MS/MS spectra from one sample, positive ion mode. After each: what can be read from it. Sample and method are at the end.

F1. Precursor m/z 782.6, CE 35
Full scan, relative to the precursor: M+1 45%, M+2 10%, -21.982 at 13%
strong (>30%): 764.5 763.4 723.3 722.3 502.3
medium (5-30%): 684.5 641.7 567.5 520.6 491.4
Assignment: Tentative composition C44H81NO8P+. This spectrum alone may not be enough to confirm it. RT = 52.2 min

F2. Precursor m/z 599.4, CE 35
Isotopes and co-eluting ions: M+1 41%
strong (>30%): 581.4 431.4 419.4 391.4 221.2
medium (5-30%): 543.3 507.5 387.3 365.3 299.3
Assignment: Tentative composition C40H55O4+. This spectrum alone may not be enough to confirm it. RT = 53.2 min

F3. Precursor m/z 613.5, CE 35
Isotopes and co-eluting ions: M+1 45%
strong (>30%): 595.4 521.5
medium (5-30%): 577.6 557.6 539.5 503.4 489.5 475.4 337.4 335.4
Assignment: Tentative composition C39H65O5+. This spectrum alone may not be enough to confirm it. RT = 54.1 min

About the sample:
Listed for the study as a whole: Medicago truncatula, blank sample
Instrument: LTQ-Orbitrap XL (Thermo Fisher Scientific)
Run details: organism: Medicago truncatula; treatment: 15N-labeled; tissue: shoot
Project: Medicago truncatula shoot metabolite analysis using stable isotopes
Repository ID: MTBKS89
